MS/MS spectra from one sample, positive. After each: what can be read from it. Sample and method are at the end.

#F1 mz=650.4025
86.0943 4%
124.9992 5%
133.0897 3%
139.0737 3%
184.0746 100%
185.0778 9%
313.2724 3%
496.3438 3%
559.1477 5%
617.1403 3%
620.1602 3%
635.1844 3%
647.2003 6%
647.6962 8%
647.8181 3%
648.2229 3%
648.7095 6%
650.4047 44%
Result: Best ion formula, uncertain: C32H61NO10P+. Confidence 0.83. Retention time: 525 s.
Peaks:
- 650.4047 C32H61NO10P+ precursor
- 184.0746 C5H15NO4P+

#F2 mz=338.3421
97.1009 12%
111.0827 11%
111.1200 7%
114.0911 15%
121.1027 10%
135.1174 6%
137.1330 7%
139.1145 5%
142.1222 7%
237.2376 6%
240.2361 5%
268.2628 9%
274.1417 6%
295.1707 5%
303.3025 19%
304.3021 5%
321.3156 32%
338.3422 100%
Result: Probably FA 22:1 amide, C22H43NO, as [M+H]+. Retention time: 517 s.

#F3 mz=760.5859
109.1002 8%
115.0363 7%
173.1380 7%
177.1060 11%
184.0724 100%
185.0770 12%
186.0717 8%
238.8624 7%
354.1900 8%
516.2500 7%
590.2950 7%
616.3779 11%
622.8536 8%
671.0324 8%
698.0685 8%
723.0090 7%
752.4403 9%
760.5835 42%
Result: Ion formula C42H83NO8P+; adduct and structure open. Retention time: 513 s.

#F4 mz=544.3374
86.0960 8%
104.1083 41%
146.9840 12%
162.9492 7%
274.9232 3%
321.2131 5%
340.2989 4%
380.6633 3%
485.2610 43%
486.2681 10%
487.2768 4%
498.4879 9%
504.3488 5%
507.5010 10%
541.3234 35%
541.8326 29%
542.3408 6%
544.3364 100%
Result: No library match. No formula scored well. By mass alone: 104.1083 C5H14NO+. Often a marker: 104.1083 (choline); isomers are possible. Retention time: 516 s.

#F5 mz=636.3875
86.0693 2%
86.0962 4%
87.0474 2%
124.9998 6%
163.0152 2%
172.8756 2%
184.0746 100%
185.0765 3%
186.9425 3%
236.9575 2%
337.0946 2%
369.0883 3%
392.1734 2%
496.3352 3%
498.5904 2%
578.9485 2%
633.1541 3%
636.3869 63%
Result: Best ion formula, uncertain: C31H59NO10P+. Retention time: 520 s.
Peaks:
- 636.3869 C31H59NO10P+ precursor
- 184.0746 C5H15NO4P+
- 124.9998 C2H6O4P+
- 86.0962 C5H12N+

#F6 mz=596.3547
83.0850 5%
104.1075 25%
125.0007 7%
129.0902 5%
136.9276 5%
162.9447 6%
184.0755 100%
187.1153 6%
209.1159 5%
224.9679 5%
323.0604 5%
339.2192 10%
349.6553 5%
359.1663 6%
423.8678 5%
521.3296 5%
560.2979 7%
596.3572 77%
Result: Best ion formula, uncertain: C28H55NO10P+. Retention time: 516 s.

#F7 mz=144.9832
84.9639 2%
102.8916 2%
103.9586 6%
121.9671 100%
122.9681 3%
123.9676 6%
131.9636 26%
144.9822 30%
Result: Likely inorganic or metal-containing ion. Confidence 0.80. Retention time: 513 s.

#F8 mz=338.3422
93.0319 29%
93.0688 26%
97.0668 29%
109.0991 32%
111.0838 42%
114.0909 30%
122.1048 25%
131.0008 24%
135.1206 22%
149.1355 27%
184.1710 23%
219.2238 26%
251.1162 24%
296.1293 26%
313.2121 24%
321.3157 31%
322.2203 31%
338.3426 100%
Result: Best ion formula, uncertain: C22H44NO+. Some main peaks are unassigned, so the spectrum may be mixed. Retention time: 514 s.

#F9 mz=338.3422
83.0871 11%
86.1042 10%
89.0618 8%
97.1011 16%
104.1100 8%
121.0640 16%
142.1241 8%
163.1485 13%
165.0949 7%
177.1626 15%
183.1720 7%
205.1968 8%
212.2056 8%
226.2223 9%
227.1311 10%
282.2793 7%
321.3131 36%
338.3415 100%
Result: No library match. No formula scored well. By mass alone: 142.1241 C8H16NO+, 97.1011 C7H13+. Retention time: 516 s.

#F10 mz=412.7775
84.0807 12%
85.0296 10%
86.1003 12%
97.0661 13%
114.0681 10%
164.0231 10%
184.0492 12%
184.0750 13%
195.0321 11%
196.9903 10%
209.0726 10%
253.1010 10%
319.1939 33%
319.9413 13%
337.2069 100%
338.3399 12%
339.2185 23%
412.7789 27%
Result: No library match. No formula scored well. By mass alone: 97.0661 C6H9O+, 85.0296 C4H5O2+, 84.0807 C5H10N+. Retention time: 523 s.

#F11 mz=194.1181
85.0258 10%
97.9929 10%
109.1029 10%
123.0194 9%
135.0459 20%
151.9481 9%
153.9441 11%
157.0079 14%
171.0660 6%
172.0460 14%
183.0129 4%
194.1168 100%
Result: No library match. No formula scored well. Mass differences fit C3H9N to 135.0459. Retention time: 507 s.

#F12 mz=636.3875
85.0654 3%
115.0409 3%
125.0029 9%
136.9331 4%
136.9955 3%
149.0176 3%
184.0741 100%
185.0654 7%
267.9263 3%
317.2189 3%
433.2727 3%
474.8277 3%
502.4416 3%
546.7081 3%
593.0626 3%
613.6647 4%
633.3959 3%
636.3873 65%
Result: Best ion formula, uncertain: C31H59NO10P+. Retention time: 518 s.
Peaks:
- 636.3873 C31H59NO10P+ precursor
- 184.0741 C5H15NO4P+

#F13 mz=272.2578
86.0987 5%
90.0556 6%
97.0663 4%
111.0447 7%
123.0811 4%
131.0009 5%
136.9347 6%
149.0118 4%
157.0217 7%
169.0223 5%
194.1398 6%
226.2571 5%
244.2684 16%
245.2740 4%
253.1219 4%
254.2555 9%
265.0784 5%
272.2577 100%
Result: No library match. No formula scored well. By mass alone: 90.0556 C3H8NO2+. Retention time: 526 s.

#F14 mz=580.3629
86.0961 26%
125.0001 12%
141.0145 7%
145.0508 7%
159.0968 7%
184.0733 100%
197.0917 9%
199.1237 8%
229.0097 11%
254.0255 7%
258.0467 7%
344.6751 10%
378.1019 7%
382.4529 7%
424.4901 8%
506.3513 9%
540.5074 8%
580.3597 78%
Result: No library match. No formula scored well. By mass alone: 86.0961 C5H12N+. Retention time: 522 s.

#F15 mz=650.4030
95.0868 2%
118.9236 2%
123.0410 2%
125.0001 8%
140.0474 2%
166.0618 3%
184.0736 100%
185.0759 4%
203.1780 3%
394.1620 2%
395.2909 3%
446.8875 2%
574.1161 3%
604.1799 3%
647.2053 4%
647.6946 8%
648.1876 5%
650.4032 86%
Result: Ion C32H61NO10P+, likely [M+H]+ of C32H60NO10P; structure open. Confidence 0.82. Retention time: 523 s.
Peaks:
- 650.4032 C32H61NO10P+ precursor
- 184.0736 C5H15NO4P+
- 125.0001 C2H6O4P+

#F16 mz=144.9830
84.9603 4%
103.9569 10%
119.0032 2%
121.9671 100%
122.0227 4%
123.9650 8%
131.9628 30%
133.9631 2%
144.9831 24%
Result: Likely inorganic or metal-containing ion. This scan alone may not settle the call. Confidence 0.72. Retention time: 512 s.

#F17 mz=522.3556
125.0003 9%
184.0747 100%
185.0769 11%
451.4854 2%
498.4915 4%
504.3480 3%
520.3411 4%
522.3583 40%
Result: Ion formula C26H53NO7P+; adduct and structure open. This scan alone may not settle the call. Confidence 0.97. Retention time: 509 s.
Peaks:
- 522.3583 C26H53NO7P+ precursor
- 184.0747 C5H15NO4P+
- 125.0003 C2H6O4P+

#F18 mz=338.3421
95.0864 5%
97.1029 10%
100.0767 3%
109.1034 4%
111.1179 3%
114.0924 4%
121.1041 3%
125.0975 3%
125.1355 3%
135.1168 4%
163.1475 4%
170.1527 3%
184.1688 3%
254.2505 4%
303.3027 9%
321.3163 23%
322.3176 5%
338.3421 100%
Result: Probably FA 22:1 amide, C22H43NO, as [M+H]+. Confidence 0.89. Retention time: 520 s.
Peaks:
- 338.3421 C22H44NO+ precursor
- 321.3163 C22H41O+
- 254.2505 C16H32NO+
- 135.1168 C10H15+
- 125.0975 C8H13O+
- 114.0924 C6H12NO+
- 111.1179 C8H15+
- 100.0767 C5H10NO+
- 95.0864 C7H11+

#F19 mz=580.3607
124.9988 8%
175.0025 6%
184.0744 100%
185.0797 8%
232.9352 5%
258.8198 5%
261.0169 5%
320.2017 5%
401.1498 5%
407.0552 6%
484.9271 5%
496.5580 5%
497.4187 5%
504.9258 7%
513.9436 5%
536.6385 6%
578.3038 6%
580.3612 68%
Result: Best ion formula, uncertain: C28H55NO9P+. Confidence 0.80. Retention time: 524 s.
Peaks:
- 580.3612 C28H55NO9P+ precursor
- 320.2017 C15H31NO4P+
- 261.0169 C9H10O7P+
- 184.0744 C5H15NO4P+

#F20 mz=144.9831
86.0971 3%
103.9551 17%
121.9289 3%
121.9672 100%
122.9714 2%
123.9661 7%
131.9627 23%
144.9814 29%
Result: Likely inorganic or metal-containing ion. Confidence 0.80. Retention time: 524 s.

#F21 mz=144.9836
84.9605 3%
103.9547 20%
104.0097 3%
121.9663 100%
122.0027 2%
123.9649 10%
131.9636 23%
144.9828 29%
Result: Likely inorganic or metal-containing ion. Confidence 0.80. Retention time: 511 s.

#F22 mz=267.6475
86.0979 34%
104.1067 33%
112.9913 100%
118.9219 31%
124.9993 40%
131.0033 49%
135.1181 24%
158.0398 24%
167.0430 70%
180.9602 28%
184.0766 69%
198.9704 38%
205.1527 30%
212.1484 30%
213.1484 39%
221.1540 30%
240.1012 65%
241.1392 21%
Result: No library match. No formula scored well. Retention time: 504 s.

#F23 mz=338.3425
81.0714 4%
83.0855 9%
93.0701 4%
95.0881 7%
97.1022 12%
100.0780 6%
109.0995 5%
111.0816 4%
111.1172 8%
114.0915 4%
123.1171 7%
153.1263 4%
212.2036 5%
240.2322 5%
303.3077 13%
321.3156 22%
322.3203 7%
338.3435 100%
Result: Probably FA 22:1 amide, C22H43NO, as [M+H]+. Confidence 0.77. Retention time: 519 s.
Peaks:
- 338.3435 C22H44NO+ precursor
- 321.3156 C22H41O+
- 303.3077 C22H39+
- 123.1171 C9H15+
- 114.0915 C6H12NO+
- 111.1172 C8H15+
- 111.0816 C7H11O+
- 97.1022 C7H13+
- 93.0701 C7H9+
- 83.0855 C6H11+

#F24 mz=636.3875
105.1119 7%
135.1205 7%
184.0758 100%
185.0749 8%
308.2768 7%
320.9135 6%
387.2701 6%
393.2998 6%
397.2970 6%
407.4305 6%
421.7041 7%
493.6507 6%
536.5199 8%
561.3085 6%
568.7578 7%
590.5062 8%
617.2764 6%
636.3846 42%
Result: Best ion formula, uncertain: C31H59NO10P+. Confidence 0.74. Retention time: 514 s.
Peaks:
- 636.3846 C31H59NO10P+ precursor
- 397.2970 C23H41O5+
- 387.2701 C21H40O4P+
- 184.0758 C12H10NO+

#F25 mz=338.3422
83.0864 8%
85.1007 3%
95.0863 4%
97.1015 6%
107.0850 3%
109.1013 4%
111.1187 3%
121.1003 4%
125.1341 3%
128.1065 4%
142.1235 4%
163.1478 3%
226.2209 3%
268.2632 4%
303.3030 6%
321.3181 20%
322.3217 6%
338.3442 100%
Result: Probably FA 22:1 amide, C22H43NO, as [M+H]+. This scan alone may not settle the call. Confidence 0.83. Retention time: 521 s.
Peaks:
- 338.3442 C22H44NO+ precursor
- 321.3181 C22H41O+
- 142.1235 C8H16NO+
- 125.1341 C9H17+
- 109.1013 C8H13+
- 97.1015 C7H13+
- 95.0863 C7H11+
- 85.1007 C6H13+
- 83.0864 C6H11+

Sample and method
Source: Mus musculus
Mass spectrometer: maXis 4G
Preparation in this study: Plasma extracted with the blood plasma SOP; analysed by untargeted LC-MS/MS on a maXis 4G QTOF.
Group: specific-pathogen-free mouse
Project: Nobel twin study blood plasma
Tags: blood, serum, twins, NAFLD, Cirrhosis
